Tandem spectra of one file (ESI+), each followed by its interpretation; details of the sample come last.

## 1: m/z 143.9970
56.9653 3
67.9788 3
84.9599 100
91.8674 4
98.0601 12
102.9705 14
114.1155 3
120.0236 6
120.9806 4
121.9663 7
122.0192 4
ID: Likely inorganic or metal-containing ion. (p = 0.80). RT = 1.2 min

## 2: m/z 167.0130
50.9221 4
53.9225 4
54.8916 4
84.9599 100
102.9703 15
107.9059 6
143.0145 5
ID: Likely inorganic or metal-containing ion. (p = 0.65). RT = 1.2 min

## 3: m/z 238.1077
87.0650 2
114.0013 2
116.9586 2
120.0809 100 C8H10N+
121.0843 2
125.0711 13
126.0550 9 C6H8NO2+
166.0863 7 C9H12NO2+
192.1022 30 C11H14NO2+
ID: Tentatively N-lactoyl-phenylalanine, CC(O)C(=O)NC(Cc1ccccc1)C(=O)O (C12H15NO4, [M+H]+). Class: Carboxylic acids and derivatives. (p = 0.58). RT = 2.9 min.
Structure candidates for C12H15NO4 [M+H]+, most likely first: 58% N-lactoyl-phenylalanine, CC(O)C(=O)NC(Cc1ccccc1)C(=O)O; 7% 3-hydroxypropionyl phenylalanine, O=C(CCO)NC(Cc1ccccc1)C(=O)O; 35% not listed

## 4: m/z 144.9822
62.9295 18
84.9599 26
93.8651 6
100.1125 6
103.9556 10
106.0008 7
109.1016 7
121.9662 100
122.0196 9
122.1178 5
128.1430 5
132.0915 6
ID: Likely inorganic or metal-containing ion. (p = 0.80). RT = 3.3 min

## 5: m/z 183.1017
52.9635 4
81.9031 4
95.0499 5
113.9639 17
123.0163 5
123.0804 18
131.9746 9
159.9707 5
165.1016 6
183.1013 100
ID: Best ion formula, uncertain: C10H15O3+. RT = 4.3 min

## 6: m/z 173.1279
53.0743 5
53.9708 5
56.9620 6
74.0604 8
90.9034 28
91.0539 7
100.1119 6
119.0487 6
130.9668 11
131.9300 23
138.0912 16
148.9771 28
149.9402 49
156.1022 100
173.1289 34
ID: Mass differences fit NH3 to 156.1022, H2O + NH3 to 138.0912. Fragments with one fitting formula: 156.1022 C8H14NO2+, 100.1119 C6H14N+, 74.0604 C3H8NO+. RT = 6.2 min

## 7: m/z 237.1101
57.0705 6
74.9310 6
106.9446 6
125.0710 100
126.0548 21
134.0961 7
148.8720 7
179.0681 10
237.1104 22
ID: Not annotated. RT = 6.4 min

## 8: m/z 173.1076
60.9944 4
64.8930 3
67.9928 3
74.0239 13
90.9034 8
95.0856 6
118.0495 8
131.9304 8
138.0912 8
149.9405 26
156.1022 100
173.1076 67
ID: Fragments with one fitting formula: 95.0856 C7H11+. RT = 7.8 min

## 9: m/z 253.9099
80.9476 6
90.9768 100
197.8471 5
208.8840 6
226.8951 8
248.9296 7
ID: Likely inorganic or metal-containing ion. (p = 0.80). RT = 11.9 min

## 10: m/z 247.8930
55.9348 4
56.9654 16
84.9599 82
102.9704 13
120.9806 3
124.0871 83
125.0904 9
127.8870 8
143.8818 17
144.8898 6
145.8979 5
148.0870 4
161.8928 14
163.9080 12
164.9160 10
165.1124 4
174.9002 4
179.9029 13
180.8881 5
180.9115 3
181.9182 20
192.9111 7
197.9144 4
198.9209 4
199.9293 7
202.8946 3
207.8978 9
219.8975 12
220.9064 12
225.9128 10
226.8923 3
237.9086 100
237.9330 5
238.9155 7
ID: Likely inorganic or metal-containing ion. (p = 0.80). RT = 12.0 min

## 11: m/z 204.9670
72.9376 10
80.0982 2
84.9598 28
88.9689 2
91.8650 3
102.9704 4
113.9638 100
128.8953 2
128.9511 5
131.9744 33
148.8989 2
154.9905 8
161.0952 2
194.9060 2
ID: Likely inorganic or metal-containing ion. (p = 0.80). RT = 12.1 min

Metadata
Organism: Pseudomonas psychrophila
Instrument: Q Exactive
Preparation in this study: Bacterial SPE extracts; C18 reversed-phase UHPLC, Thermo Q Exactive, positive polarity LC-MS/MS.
Treatment: 3 mM iron added
Method: C18 RP, positive, Q Exactive
Dose: 3 mM
Dataset: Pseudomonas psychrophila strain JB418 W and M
Keywords: bacteria, cheese culture
MassIVE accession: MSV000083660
